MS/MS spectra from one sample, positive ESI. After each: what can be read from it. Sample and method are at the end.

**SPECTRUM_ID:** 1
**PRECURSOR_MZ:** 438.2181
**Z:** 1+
315.1284 ... 1.000
89.0605 ... 0.997
421.1917 ... 0.733 C21H35Cl2O4+ loss of NH3
102.1285 ... 0.686
133.0865 ... 0.460
239.1487 ... 0.166
71.0863 ... 0.161 C5H11+
316.1318 ... 0.149
359.1558 ... 0.144 C19H29Cl2O2+ loss of C2H9NO2
59.0613 ... 0.122
422.1968 ... 0.110
85.1019 ... 0.085 C6H13+
188.9874 ... 0.076 C8H7Cl2O+
421.3524 ... 0.061
88.1126 ... 0.056
91.9293 ... 0.041
57.0707 ... 0.034
203.0035 ... 0.029
217.0191 ... 0.029
295.0481 ... 0.028
177.1125 ... 0.024
315.1844 ... 0.021
Result: The ion is C21H38Cl2NO4+. Likely class: Benzene and substituted derivatives. Elutes at 4.3 min.

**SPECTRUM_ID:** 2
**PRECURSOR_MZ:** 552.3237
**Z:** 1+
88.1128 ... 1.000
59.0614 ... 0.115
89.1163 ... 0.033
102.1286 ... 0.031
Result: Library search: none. Formula: undetermined. Fragments with one fitting formula: 88.1128 C5H14N+, 59.0614 C2H7N2+. Elutes at 4.3 min.

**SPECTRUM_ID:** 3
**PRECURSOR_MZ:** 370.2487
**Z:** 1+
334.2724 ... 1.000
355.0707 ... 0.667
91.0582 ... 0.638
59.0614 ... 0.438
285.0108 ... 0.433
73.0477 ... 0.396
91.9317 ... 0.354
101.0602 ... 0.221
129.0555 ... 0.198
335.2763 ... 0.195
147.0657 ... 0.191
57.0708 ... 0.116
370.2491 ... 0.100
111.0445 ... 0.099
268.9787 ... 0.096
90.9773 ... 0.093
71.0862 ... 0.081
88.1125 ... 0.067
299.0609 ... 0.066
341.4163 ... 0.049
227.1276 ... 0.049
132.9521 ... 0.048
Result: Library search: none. Formula: undetermined. Precursor loses HCl to 334.2724. Fragments with one fitting formula: 88.1125 C5H14N+, 71.0862 C5H11+, 59.0614 C2H7N2+, 57.0708 C4H9+. Elutes at 4.3 min.

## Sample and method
Source: Homo sapiens
Acquired on: Q-Exactive
Preparation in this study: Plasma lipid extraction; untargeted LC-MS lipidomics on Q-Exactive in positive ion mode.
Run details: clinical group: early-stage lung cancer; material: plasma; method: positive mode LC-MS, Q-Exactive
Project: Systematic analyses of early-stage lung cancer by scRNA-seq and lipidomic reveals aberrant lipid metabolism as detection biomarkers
